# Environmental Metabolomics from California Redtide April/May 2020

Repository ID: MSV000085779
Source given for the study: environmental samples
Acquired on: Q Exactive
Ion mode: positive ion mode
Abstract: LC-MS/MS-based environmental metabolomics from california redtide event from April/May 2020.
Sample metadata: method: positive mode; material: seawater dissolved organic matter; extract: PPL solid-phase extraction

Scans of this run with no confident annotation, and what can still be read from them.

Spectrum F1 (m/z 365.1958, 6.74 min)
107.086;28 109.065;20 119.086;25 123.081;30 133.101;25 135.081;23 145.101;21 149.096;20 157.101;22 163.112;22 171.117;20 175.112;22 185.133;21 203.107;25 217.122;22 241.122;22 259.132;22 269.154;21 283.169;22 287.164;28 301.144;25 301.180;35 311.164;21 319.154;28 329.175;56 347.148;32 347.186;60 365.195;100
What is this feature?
Ion C20H29O6+, likely [M+H]+ of C20H28O6; structure open. (p = 0.83).
Fragment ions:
  107.086 C8H11+
  109.065 C7H9O+
  119.086 C9H11+
  149.096 C10H13O+
  157.101 C12H13+
  163.112 C11H15O+
  171.117 C13H15+
  175.112 C12H15O+
  185.133 C14H17+
  203.107 C13H15O2+
  217.122 C14H17O2+
  269.154 C18H21O2+ (C2H8O4 lost)
  283.169 C19H23O2+ (CH6O4 lost)
  287.164 C18H23O3+ (C2H6O3 lost)
  301.144 C18H21O4+ (C2H8O2 lost)
  329.175 C20H25O4+ (2 H2O lost)
  347.186 C20H27O5+ (H2O lost)
  365.195 precursor

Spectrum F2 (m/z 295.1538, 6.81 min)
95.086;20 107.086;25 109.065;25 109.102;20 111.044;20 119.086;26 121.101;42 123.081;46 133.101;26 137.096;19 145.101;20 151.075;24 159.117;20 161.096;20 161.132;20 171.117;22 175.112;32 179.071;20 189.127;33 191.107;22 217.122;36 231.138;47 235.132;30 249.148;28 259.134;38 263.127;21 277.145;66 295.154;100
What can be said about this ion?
Ion C16H23O5+, likely [M+H]+ of C16H22O5; structure open. (p = 0.89).
Fragment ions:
  95.086 C7H11+
  107.086 C8H11+
  109.065 C7H9O+
  109.102 C8H13+
  111.044 C6H7O2+
  119.086 C9H11+
  137.096 C9H13O+
  151.075 C9H11O2+
  159.117 C12H15+
  161.096 C11H13O+
  161.132 C12H17+
  171.117 C13H15+
  175.112 C12H15O+
  179.071 C10H11O3+
  189.127 C13H17O+
  191.107 C12H15O2+
  217.122 C14H17O2+ (C2H6O3 lost)
  259.134 C16H19O3+ (2 H2O lost)
  277.145 C16H21O4+ (H2O lost)
  295.154 precursor

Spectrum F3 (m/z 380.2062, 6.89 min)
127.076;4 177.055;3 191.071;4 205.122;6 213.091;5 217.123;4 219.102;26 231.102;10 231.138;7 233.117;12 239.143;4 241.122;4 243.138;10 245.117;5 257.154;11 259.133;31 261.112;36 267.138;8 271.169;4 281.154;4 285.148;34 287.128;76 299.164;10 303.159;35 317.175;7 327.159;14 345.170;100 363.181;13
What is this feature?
Ion C20H30NO6+, likely [M+NH4]+ of C20H26O6; structure open.

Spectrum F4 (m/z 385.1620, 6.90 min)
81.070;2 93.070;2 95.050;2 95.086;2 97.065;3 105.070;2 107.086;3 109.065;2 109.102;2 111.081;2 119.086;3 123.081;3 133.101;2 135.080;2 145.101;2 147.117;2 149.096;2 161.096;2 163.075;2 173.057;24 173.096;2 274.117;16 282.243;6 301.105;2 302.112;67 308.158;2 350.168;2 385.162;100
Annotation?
Tentative composition C20H26NaO6+.

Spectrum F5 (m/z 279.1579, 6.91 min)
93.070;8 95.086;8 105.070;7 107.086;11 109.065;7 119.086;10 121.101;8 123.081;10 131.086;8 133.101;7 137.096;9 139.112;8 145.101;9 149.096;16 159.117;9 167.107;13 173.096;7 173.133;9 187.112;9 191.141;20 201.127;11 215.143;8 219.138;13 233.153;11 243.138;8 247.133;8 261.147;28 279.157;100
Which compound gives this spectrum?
Tentative composition C14H24NaO4+. (p = 0.62).
Fragment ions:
  93.070 C7H9+
  95.086 C7H11+
  105.070 C8H9+
  107.086 C8H11+
  109.065 C7H9O+
  119.086 C9H11+
  131.086 C10H11+
  137.096 C9H13O+
  139.112 C9H15O+
  149.096 C10H13O+
  159.117 C12H15+
  167.107 C10H15O2+
  173.096 C12H13O+
  173.133 C13H17+
  187.112 C13H15O+ (CH9NaO3 lost)
  191.141 C11H20NaO+ (C3H4O3 lost)
  201.127 C14H17O+ (H7NaO3 lost)
  261.147 C14H22NaO3+ (H2O lost)
  279.157 precursor

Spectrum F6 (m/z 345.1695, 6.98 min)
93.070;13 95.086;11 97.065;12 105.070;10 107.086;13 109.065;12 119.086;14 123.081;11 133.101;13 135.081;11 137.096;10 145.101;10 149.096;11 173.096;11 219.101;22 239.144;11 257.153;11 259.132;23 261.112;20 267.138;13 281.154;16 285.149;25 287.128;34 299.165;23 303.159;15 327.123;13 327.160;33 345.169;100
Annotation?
The ion is C20H25O5+. (p = 1.00).
Fragment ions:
  93.070 C7H9+
  95.086 C7H11+
  97.065 C6H9O+
  105.070 C8H9+
  107.086 C8H11+
  109.065 C7H9O+
  119.086 C9H11+
  137.096 C9H13O+
  149.096 C10H13O+
  173.096 C12H13O+
  239.144 C17H19O+
  281.154 C19H21O2+ (CH2O2 + H2O lost)
  285.149 C18H21O3+ (C2H4O2 lost)
  299.165 C19H23O3+ (CH2O2 lost)
  327.160 C20H23O4+ (H2O lost)
  345.169 precursor

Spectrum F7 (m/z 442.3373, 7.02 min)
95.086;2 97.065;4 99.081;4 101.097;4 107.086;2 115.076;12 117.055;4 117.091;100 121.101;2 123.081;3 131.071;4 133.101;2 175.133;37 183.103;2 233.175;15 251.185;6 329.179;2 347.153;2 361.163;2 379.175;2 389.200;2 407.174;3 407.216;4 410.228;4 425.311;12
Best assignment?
Likely PPG (7), CC(O)COC(C)COC(C)COC(C)COC(C)COC(C)COC(C)CO (C21H44O8, [M+NH4]+). Class: Organooxygen compounds. (p = 0.73).
Fragment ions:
  115.076 C6H11O2+
  117.091 C6H13O2+
  131.071 C6H11O3+
  175.133 C9H19O3+
  233.175 C12H25O4+
Candidates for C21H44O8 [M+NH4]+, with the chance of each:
  PPG (7), CC(O)COC(C)COC(C)COC(C)COC(C)COC(C)COC(C)CO: 0.73
  CC(O)COCC(C)OCC(C)OCC(C)OCC(C)OCC(C)OCC(C)O: 0.04
  something else: 0.23

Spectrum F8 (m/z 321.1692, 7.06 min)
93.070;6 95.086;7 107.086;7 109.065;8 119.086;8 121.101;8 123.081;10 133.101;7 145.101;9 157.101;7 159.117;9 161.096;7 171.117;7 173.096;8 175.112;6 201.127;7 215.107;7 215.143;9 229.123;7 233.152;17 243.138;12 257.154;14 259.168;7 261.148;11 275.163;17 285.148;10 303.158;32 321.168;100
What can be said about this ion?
Neutral losses: 2 H2O to 285.148, C2H4O2 to 261.148, CH2O2 + H2O to 257.154, C6H10O5 to 159.117. Low-mass fragments fit 119.086 C9H11+, 109.065 C7H9O+, 107.086 C8H11+, 95.086 C7H11+, 93.070 C7H9+. Formula: undetermined. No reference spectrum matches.

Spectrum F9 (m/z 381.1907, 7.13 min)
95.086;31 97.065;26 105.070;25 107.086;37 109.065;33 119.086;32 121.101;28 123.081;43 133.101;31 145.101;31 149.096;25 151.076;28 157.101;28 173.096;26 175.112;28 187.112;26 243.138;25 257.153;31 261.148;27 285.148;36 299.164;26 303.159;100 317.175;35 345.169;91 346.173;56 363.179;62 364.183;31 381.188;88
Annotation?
Low-mass fragments fit 157.101 C12H13+, 119.086 C9H11+, 109.065 C7H9O+, 107.086 C8H11+, 105.070 C8H9+, 97.065 C6H9O+, 95.086 C7H11+. Formula: undetermined. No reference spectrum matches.

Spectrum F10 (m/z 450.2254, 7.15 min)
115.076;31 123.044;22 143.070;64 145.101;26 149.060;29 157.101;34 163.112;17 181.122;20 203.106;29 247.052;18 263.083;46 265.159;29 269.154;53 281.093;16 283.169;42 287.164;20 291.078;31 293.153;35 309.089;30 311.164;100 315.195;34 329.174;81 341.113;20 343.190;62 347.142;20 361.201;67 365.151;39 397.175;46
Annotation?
Likely calcium adduct ion: CaC18H38N2O8+. (p = 0.58)

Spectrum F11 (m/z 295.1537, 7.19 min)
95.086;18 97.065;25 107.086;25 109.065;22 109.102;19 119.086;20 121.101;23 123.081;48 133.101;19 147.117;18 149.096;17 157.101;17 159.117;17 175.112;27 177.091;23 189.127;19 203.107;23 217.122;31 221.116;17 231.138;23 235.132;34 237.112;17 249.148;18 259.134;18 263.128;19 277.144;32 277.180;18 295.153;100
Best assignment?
Neutral losses: H2O to 277.144, CH4O to 263.128, 2 H2O to 259.134, CH2O2 + H2O to 231.138. Low-mass fragments fit 157.101 C12H13+, 149.096 C10H13O+, 119.086 C9H11+, 109.102 C8H13+, 109.065 C7H9O+, 107.086 C8H11+, 97.065 C6H9O+, 95.086 C7H11+. Formula: undetermined. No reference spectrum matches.

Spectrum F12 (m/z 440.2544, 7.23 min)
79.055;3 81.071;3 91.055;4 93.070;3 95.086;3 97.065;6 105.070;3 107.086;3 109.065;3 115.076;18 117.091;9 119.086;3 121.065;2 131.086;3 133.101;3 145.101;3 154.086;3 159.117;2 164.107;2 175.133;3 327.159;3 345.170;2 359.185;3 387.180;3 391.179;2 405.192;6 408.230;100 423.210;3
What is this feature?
Tentative composition C25H34N3O4+. The call may need more than this one scan. (p = 0.64).
Fragment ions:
  91.055 C7H7+
  97.065 C6H9O+
  115.076 C6H11O2+
  117.091 C6H13O2+
  408.230 C24H30N3O3+ (CH4O lost)

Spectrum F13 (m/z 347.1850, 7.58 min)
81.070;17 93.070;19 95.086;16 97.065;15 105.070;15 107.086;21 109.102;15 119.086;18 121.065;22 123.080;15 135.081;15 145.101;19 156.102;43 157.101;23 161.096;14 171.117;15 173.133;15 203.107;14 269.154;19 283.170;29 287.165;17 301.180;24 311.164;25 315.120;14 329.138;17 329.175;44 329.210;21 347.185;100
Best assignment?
The ion is C20H27O5+. (p = 1.00).
Fragment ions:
  81.070 C6H9+
  93.070 C7H9+
  95.086 C7H11+
  97.065 C6H9O+
  105.070 C8H9+
  107.086 C8H11+
  109.102 C8H13+
  119.086 C9H11+
  121.065 C8H9O+
  157.101 C12H13+
  161.096 C11H13O+
  171.117 C13H15+
  173.133 C13H17+
  203.107 C13H15O2+
  269.154 C18H21O2+ (C2H6O3 lost)
  283.170 C19H23O2+ (CH2O2 + H2O lost)
  287.165 C18H23O3+ (C2H4O2 lost)
  301.180 C19H25O3+ (CH2O2 lost)
  311.164 C20H23O3+ (2 H2O lost)
  347.185 precursor

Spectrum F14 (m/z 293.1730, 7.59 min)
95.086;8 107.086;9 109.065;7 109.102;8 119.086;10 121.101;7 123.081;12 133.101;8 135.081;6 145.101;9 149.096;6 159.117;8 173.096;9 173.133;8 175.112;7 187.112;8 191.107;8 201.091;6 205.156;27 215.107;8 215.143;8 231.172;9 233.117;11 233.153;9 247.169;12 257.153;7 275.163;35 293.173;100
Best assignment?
Ion C15H26NaO4+, likely [M+Na]+ of C15H26O4; structure open. (p = 0.76).
Fragment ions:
  95.086 C7H11+
  107.086 C8H11+
  109.065 C7H9O+
  109.102 C8H13+
  119.086 C9H11+
  149.096 C10H13O+
  159.117 C12H15+
  173.096 C12H13O+
  173.133 C13H17+
  175.112 C12H15O+
  187.112 C13H15O+
  191.107 C12H15O2+
  205.156 C12H22NaO+ (C3H4O3 lost)
  231.172 C14H24NaO+ (CH2O3 lost)
  233.153 C13H22NaO2+ (C2H4O2 lost)
  247.169 C14H24NaO2+ (CH2O2 lost)
  275.163 C15H24NaO3+ (H2O lost)
  293.173 precursor

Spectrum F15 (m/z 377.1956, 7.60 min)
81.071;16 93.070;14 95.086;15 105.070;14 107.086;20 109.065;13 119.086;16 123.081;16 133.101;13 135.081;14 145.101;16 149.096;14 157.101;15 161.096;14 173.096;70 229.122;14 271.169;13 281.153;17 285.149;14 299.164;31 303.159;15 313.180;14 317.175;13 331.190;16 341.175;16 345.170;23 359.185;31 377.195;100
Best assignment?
Neutral losses: CH4O to 345.170, 2 H2O to 341.175, CH2O2 to 331.190, CH2O2 + H2O to 313.180. Low-mass fragments fit 157.101 C12H13+, 119.086 C9H11+, 109.065 C7H9O+, 107.086 C8H11+, 105.070 C8H9+, 95.086 C7H11+, 93.070 C7H9+, 81.071 C6H9+. Formula: undetermined. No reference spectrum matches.

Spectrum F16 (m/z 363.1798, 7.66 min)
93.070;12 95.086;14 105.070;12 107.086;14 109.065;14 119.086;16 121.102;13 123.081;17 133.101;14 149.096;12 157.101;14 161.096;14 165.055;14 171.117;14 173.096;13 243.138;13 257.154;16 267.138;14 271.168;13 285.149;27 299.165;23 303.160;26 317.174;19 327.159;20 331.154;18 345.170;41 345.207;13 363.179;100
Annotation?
Neutral losses: H2O to 345.170, 2 H2O to 327.159, C2H4O2 to 303.160, CH2O2 + H2O to 299.165. Low-mass fragments fit 149.096 C10H13O+, 119.086 C9H11+, 109.065 C7H9O+, 107.086 C8H11+, 105.070 C8H9+, 95.086 C7H11+, 93.070 C7H9+. Formula: undetermined. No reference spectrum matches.

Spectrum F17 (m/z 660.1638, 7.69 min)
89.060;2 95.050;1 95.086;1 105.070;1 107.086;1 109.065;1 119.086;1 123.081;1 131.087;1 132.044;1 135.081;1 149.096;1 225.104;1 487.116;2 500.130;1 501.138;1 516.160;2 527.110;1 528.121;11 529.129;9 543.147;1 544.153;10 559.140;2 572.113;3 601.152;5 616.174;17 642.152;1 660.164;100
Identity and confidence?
Low-mass fragments fit 119.086 C9H11+, 109.065 C7H9O+, 107.086 C8H11+, 105.070 C8H9+, 95.086 C7H11+, 95.050 C6H7O+, 89.060 C4H9O2+. Formula: undetermined. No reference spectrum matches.

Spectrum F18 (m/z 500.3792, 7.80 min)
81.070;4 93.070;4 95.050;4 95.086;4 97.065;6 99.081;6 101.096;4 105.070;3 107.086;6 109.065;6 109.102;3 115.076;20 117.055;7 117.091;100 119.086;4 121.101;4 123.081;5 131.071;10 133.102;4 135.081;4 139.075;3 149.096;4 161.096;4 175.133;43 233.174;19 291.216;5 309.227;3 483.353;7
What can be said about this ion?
Likely PPG (8), CC(O)COC(C)COC(C)COC(C)COC(C)COC(C)COC(C)COC(C)CO (C24H50O9, [M+NH4]+). Class: Organooxygen compounds. (p = 0.73).
Fragment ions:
  95.050 C6H7O+
  97.065 C6H9O+
  99.081 C6H11O+
  101.096 C6H13O+
  107.086 C8H11+
  109.065 C7H9O+
  115.076 C6H11O2+
  117.055 C5H9O3+
  117.091 C6H13O2+
  131.071 C6H11O3+
  175.133 C9H19O3+
  483.353 C24H51O9+ (NH3 lost)
Candidates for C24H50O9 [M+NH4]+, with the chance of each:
  PPG (8), CC(O)COC(C)COC(C)COC(C)COC(C)COC(C)COC(C)COC(C)CO: 0.73
  OCCCOCCCOCCCOCCCOCCCOCCCOCCCOCCCO: 0.05
  CC(O)COC(C)COC(C)COC(C)COCC(C)OCC(C)OCC(C)OCC(C)O: 0.04
  something else: 0.18

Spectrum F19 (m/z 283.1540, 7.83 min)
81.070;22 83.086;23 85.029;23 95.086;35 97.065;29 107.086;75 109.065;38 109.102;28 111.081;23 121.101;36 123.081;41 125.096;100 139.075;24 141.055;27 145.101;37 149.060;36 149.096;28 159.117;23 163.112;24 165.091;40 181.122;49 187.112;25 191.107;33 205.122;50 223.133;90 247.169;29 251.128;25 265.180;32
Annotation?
Ion C15H23O5+, likely [M+H]+ of C15H22O5; structure open. (p = 0.82).
Fragment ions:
  81.070 C6H9+
  83.086 C6H11+
  85.029 C4H5O2+
  95.086 C7H11+
  97.065 C6H9O+
  107.086 C8H11+
  109.065 C7H9O+
  109.102 C8H13+
  111.081 C7H11O+
  125.096 C8H13O+
  139.075 C8H11O2+
  141.055 C7H9O3+
  149.060 C9H9O2+
  149.096 C10H13O+
  159.117 C12H15+
  163.112 C11H15O+
  165.091 C10H13O2+
  181.122 C11H17O2+
  187.112 C13H15O+ (C2H8O4 lost)
  191.107 C12H15O2+ (C3H8O3 lost)
  205.122 C13H17O2+ (C2H6O3 lost)
